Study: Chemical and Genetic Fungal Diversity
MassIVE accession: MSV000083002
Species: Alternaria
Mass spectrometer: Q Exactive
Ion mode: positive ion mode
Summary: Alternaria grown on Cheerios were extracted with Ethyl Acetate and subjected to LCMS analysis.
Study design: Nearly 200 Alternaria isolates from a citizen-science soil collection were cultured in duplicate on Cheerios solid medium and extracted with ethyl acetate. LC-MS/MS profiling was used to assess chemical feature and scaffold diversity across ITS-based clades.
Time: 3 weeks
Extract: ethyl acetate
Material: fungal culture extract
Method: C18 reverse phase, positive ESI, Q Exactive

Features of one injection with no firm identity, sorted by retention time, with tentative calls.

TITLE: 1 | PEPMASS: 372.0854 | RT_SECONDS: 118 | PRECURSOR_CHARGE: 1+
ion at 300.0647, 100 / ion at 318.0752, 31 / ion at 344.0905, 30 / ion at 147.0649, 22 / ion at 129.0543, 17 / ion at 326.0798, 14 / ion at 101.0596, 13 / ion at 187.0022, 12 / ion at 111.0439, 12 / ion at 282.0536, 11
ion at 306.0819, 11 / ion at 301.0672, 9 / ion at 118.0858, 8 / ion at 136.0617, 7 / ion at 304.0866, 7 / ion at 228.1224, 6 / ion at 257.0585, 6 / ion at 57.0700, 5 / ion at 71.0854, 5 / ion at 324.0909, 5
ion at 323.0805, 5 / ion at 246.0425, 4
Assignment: Mass differences fit CO to 344.0905, CH2O2 to 326.0798. Candidate ion formulas, none certain: C22H14NO5+ (78% of fragment height); C14H18N3O7S+ (85% of fragment height). Assuming C22H14NO5+: fragment formulas: 344.0905 C21H14NO4+, 326.0798 C21H12NO3+, 318.0752 C19H12NO4+, 300.0647 C19H10NO3+.

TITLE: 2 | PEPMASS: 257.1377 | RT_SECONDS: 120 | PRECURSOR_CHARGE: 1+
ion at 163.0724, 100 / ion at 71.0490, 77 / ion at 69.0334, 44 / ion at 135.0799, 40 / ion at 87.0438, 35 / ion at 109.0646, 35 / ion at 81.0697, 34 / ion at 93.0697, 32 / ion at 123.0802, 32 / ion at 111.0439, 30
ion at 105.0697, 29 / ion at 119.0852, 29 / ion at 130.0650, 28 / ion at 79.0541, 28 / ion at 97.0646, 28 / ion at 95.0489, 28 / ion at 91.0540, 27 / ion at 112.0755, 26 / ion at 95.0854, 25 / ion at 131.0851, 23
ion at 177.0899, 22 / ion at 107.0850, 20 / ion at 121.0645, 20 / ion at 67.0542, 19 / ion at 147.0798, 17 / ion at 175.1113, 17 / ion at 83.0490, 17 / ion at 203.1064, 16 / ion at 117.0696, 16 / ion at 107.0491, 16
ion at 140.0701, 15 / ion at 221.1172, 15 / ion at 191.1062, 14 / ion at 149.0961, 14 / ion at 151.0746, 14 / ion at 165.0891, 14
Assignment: C13H21O5+; most likely C13H20O5 as [M+H]+. No structure assigned. (p = 0.77).
Peak formulas, by exact mass: 221.1172 C13H17O3+ loss of 2 H2O; 203.1064 C13H15O2+ loss of 3 H2O; 191.1062 C12H15O2+ loss of CH6O3; 177.0899 C11H13O2+ loss of C2H8O3; 175.1113 C12H15O+ loss of CH6O4; 151.0746 C9H11O2+; 149.0961 C10H13O+; 147.0798 C10H11O+; 135.0799 C9H11O+; 131.0851 C10H11+; 123.0802 C8H11O+; 121.0645 C8H9O+; 119.0852 C9H11+; 117.0696 C9H9+; 111.0439 C6H7O2+; 109.0646 C7H9O+; 107.0850 C8H11+; 107.0491 C7H7O+; 105.0697 C8H9+; 97.0646 C6H9O+; 95.0854 C7H11+; 95.0489 C6H7O+; 93.0697 C7H9+; 91.0540 C7H7+; 87.0438 C4H7O2+; 83.0490 C5H7O+; 81.0697 C6H9+; 79.0541 C6H7+; 71.0490 C4H7O+; 69.0334 C4H5O+; 67.0542 C5H7+

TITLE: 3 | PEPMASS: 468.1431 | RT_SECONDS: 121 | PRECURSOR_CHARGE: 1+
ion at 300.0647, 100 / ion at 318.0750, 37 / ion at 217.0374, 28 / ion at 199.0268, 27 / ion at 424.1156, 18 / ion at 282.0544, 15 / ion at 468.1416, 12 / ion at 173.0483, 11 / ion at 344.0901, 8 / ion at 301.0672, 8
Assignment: No confident match or formula.

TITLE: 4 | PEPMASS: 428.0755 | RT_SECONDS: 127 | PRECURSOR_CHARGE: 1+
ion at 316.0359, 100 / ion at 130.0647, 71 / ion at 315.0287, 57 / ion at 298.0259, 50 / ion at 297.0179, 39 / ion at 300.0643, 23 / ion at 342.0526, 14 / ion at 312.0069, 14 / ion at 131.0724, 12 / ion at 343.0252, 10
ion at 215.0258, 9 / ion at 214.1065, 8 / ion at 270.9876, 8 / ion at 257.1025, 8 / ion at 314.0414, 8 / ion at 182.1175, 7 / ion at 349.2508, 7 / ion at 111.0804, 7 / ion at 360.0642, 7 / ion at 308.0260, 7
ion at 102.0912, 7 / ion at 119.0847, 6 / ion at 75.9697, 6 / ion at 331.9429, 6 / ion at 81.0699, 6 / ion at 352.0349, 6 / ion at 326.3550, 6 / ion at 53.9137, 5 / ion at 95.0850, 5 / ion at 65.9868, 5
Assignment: By mass alone: 130.0647 C9H8N+, 119.0847 C9H11+, 111.0804 C7H11O+, 102.0912 C5H12NO+, 95.0850 C7H11+, 81.0699 C6H9+. Commonly read as 130.0647 (indole methylene), though other structures fit. Candidate ion formulas, none certain: C19H17F3NO5S+ (94% of fragment height).

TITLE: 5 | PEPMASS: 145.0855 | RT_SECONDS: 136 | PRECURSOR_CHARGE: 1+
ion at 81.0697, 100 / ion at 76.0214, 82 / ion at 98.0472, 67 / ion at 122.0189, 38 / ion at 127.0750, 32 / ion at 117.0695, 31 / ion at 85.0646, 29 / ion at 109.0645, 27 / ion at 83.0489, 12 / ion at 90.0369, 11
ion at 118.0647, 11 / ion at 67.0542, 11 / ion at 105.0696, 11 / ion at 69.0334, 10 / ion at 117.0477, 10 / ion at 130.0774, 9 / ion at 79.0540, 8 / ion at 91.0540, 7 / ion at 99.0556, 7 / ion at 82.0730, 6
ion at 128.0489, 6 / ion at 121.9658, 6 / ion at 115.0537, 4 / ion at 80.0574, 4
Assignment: Best ion formula, uncertain: C7H13O3+. This scan alone may not settle the call.

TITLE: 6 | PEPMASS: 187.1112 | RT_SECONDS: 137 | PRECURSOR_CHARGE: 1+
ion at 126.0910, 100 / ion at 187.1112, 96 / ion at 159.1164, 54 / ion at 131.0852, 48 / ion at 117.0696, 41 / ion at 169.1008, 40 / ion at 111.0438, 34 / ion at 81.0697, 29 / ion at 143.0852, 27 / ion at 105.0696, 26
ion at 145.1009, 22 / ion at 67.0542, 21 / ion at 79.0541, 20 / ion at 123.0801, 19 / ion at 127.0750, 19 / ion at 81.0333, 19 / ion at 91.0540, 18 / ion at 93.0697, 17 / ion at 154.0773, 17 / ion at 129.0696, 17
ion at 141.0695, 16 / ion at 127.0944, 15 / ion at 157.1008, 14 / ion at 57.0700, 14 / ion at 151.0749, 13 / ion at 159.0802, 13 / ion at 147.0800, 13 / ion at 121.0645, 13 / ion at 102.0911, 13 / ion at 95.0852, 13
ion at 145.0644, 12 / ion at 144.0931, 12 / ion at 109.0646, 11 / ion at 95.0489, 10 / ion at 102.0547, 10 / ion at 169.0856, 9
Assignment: Best ion formula, uncertain: C13H15O+. (p = 0.82).
Peak formulas, by exact mass: 187.1112 C13H15O+ (precursor); 169.1008 C13H13+ loss of H2O; 159.1164 C12H15+ loss of CO; 159.0802 C11H11O+ loss of C2H4; 157.1008 C12H13+ loss of CH2O; 154.0773 C12H10+•; 147.0800 C10H11O+ loss of C3H4; 145.1009 C11H13+ loss of C2H2O; 145.0644 C10H9O+ loss of C3H6; 144.0931 C11H12+•; 143.0852 C11H11+ loss of C2H4O; 141.0695 C11H9+ loss of C2H6O; 131.0852 C10H11+ loss of C3H4O; 129.0696 C10H9+ loss of C3H6O; 123.0801 C8H11O+ loss of C5H4; 121.0645 C8H9O+ loss of C5H6; 117.0696 C9H9+ loss of C4H6O; 109.0646 C7H9O+ loss of C6H6; 105.0696 C8H9+ loss of C5H6O; 95.0852 C7H11+ loss of C6H4O; 95.0489 C6H7O+ loss of C7H8; 93.0697 C7H9+ loss of C6H6O; 91.0540 C7H7+ loss of C6H8O; 81.0697 C6H9+; 81.0333 C5H5O+; 79.0541 C6H7+; 67.0542 C5H7+; 57.0700 C4H9+

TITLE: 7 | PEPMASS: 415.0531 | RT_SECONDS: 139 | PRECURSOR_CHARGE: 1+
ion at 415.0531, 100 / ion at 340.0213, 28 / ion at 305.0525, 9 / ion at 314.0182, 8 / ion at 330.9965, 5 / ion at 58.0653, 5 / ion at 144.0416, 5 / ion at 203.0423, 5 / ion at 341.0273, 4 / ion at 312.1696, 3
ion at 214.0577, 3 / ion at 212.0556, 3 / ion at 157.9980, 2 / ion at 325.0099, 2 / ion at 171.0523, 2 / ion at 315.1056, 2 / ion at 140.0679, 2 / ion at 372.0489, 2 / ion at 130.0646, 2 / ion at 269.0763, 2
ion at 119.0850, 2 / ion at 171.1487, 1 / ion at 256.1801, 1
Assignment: Mass differences fit C2H5NO2 to 340.0213. By mass alone: 171.1487 C9H19N2O+, 130.0646 C9H8N+, 119.0850 C9H11+, 58.0653 C3H8N+.

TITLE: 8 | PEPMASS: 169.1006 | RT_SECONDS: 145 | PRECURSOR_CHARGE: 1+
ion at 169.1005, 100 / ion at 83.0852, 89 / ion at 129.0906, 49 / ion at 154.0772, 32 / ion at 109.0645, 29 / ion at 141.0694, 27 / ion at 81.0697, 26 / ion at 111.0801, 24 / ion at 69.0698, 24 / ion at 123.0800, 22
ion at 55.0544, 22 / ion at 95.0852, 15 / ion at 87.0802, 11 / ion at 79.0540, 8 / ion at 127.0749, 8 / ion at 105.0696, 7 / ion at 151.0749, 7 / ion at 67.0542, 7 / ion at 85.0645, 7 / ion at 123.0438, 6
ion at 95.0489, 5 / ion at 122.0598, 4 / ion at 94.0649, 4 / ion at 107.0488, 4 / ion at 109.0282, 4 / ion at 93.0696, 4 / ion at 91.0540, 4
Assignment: Best ion formula, uncertain: C13H13+.

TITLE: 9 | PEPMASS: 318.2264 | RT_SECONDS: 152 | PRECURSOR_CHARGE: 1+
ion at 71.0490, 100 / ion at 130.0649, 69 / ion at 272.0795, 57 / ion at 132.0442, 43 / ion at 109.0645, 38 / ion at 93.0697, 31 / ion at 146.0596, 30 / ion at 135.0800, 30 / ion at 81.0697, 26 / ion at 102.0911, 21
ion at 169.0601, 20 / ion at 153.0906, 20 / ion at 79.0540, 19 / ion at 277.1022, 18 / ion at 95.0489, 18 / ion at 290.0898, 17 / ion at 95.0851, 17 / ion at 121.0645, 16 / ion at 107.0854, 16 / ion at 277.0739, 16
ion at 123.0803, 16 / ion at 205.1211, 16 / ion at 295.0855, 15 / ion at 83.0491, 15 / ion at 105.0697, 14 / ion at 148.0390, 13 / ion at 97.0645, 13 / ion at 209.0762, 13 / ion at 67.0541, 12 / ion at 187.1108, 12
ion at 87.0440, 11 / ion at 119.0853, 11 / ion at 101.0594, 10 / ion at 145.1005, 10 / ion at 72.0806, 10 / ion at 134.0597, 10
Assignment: By mass alone: 130.0649 C9H8N+, 119.0853 C9H11+, 109.0645 C7H9O+, 107.0854 C8H11+, 105.0697 C8H9+, 102.0911 C5H12NO+, 101.0594 C5H9O2+, 97.0645 C6H9O+, 95.0851 C7H11+, 95.0489 C6H7O+, 93.0697 C7H9+, 87.0440 C4H7O2+, 83.0491 C5H7O+, 81.0697 C6H9+, 79.0540 C6H7+, 72.0806 C4H10N+, 71.0490 C4H7O+, 67.0541 C5H7+. Commonly read as 130.0649 (indole methylene), though other structures fit.

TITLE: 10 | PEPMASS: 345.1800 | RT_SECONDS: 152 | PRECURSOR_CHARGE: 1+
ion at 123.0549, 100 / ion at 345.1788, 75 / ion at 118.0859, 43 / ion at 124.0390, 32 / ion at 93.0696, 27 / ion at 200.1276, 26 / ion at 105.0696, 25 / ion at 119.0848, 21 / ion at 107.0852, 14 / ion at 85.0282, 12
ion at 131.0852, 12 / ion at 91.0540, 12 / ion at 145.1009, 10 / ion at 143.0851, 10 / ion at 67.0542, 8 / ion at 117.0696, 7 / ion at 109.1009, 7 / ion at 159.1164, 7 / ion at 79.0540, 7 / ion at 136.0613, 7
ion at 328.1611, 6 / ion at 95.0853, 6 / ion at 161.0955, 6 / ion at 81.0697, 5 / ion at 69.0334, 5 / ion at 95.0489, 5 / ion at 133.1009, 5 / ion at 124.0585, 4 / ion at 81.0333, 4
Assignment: Best ion formula, uncertain: C19H25N2O4+. (p = 0.79).
Peak formulas, by exact mass: 345.1788 C19H25N2O4+ (precursor); 200.1276 C10H18NO3+; 161.0955 C11H13O+; 159.1164 C12H15+; 145.1009 C11H13+; 143.0851 C11H11+; 133.1009 C10H13+; 131.0852 C10H11+; 124.0390 C6H6NO2+; 123.0549 C6H7N2O+; 119.0848 C9H11+; 118.0859 C5H12NO2+; 117.0696 C9H9+; 109.1009 C8H13+; 107.0852 C8H11+; 105.0696 C8H9+; 95.0853 C7H11+; 95.0489 C6H7O+; 93.0696 C7H9+; 91.0540 C7H7+; 85.0282 C4H5O2+; 81.0697 C6H9+; 81.0333 C5H5O+; 79.0540 C6H7+; 69.0334 C4H5O+; 67.0542 C5H7+

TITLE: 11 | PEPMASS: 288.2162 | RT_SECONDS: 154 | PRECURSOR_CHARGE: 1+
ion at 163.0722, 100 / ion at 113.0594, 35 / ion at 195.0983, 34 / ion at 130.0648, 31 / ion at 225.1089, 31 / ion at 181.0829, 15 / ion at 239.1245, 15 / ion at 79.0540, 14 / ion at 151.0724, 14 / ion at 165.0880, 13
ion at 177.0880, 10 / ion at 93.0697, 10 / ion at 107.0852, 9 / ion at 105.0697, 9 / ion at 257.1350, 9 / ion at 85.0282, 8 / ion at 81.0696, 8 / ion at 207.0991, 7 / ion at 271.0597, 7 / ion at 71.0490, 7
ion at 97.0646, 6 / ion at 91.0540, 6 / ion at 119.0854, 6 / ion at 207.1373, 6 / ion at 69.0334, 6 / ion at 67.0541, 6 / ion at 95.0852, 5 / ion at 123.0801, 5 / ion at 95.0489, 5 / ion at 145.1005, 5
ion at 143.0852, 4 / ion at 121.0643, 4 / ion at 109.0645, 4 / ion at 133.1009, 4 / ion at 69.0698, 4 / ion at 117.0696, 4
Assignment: Best ion formula, uncertain: C15H30NO4+. Some main peaks are unassigned, so the spectrum may be mixed.

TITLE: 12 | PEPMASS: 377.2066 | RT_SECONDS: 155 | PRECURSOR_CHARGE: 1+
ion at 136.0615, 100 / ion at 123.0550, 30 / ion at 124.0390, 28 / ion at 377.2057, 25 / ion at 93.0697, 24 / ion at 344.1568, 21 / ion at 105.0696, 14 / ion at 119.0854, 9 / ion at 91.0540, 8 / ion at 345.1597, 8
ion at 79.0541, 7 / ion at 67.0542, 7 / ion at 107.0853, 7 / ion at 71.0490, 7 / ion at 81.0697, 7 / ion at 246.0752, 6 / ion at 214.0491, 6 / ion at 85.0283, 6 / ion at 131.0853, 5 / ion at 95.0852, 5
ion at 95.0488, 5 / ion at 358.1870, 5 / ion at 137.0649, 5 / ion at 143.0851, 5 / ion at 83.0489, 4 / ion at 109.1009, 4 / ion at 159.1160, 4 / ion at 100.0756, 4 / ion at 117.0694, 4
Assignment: By mass alone: 136.0615 C5H6N5+, 131.0853 C10H11+, 124.0390 C6H6NO2+, 123.0550 C6H7N2O+, 119.0854 C9H11+, 107.0853 C8H11+, 105.0696 C8H9+, 95.0852 C7H11+, 95.0488 C6H7O+, 93.0697 C7H9+, 91.0540 C7H7+, 85.0283 C4H5O2+, 81.0697 C6H9+, 79.0541 C6H7+, 71.0490 C4H7O+, 67.0542 C5H7+. Commonly read as 136.0615 (protonated adenine), though other structures fit.

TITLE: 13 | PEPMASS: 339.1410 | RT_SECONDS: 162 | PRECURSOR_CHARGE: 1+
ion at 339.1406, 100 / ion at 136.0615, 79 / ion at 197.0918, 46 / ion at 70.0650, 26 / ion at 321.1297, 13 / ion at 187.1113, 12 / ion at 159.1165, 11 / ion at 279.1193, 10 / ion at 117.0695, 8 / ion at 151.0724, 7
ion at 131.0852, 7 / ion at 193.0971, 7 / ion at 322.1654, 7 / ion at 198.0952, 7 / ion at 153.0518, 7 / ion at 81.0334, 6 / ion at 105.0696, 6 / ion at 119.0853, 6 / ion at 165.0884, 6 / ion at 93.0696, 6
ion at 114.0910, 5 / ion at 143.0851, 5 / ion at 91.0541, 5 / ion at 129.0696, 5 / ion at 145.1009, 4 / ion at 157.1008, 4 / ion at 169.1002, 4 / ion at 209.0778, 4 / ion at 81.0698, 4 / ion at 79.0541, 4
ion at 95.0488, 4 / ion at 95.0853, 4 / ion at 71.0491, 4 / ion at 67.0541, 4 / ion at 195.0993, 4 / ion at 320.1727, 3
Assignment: Mass differences fit H2O to 321.1297, C2H4O2 to 279.1193, C8H13NO5 to 136.0615. By mass alone: 159.1165 C12H15+, 157.1008 C12H13+, 145.1009 C11H13+, 143.0851 C11H11+, 136.0615 C5H6N5+, 131.0852 C10H11+, 129.0696 C10H9+, 119.0853 C9H11+, 117.0695 C9H9+, 114.0910 C6H12NO+, 105.0696 C8H9+, 93.0696 C7H9+, 91.0541 C7H7+, 81.0334 C5H5O+, 70.0650 C4H8N+. Commonly read as 136.0615 (protonated adenine), 70.0650 (proline immonium), though other structures fit. Candidate ion formulas, none certain: C13H19N6O5+ (91% of fragment height).

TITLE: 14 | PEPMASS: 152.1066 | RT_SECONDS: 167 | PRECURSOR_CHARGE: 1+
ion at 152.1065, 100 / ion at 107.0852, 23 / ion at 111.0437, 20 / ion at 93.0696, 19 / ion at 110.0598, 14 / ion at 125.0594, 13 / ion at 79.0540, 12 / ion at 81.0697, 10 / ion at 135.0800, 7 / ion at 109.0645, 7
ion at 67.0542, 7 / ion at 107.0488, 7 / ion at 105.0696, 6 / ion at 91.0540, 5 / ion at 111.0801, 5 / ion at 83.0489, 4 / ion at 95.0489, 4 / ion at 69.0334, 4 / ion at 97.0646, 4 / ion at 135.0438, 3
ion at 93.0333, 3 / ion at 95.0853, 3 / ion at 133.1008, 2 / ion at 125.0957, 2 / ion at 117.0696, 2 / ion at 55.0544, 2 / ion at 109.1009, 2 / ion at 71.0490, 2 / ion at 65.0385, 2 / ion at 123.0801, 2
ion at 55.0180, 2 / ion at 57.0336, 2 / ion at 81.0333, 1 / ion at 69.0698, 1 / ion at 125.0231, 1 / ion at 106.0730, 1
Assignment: C9H14NO+; most likely C9H13NO as [M+H]+. No structure assigned. (p = 0.86).
Peak formulas, by exact mass: 152.1065 C9H14NO+ (precursor); 135.0800 C9H11O+ loss of NH3; 125.0957 C8H13O+ loss of HCN; 123.0801 C8H11O+ loss of CH3N; 117.0696 C9H9+ loss of H2O + NH3; 111.0801 C7H11O+ loss of C2H3N; 110.0598 C6H8NO+ loss of C3H6; 109.1009 C8H13+ loss of HNCO; 109.0645 C7H9O+ loss of C2H5N; 107.0852 C8H11+ loss of CH3NO; 107.0488 C7H7O+ loss of C2H7N; 105.0696 C8H9+ loss of CH5NO; 97.0646 C6H9O+ loss of C3H5N; 95.0853 C7H11+ loss of C2H3NO; 95.0489 C6H7O+ loss of C3H7N; 93.0696 C7H9+ loss of C2H5NO; 93.0333 C6H5O+ loss of C3H9N; 91.0540 C7H7+ loss of C2H7NO; 83.0489 C5H7O+ loss of C4H7N; 81.0697 C6H9+ loss of C3H5NO; 81.0333 C5H5O+ loss of C4H9N; 79.0540 C6H7+ loss of C3H7NO; 71.0490 C4H7O+ loss of C5H7N; 69.0698 C5H9+ loss of C4H5NO; 69.0334 C4H5O+ loss of C5H9N; 67.0542 C5H7+ loss of C4H7NO; 65.0385 C5H5+ loss of C4H9NO; 57.0336 C3H5O+ loss of C6H9N; 55.0544 C4H7+ loss of C5H7NO; 55.0180 C3H3O+ loss of C6H11N

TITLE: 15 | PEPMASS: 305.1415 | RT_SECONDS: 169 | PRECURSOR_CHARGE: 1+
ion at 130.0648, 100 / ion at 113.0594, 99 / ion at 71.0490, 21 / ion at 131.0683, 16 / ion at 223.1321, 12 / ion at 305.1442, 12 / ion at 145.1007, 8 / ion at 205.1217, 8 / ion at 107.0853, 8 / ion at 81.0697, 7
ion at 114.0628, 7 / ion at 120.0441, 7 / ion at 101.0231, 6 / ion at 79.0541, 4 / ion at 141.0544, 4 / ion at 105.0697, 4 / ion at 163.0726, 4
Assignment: Best ion formula, uncertain: C13H22NO7+. The selected precursor is its M+1 isotope peak. (p = 0.56)
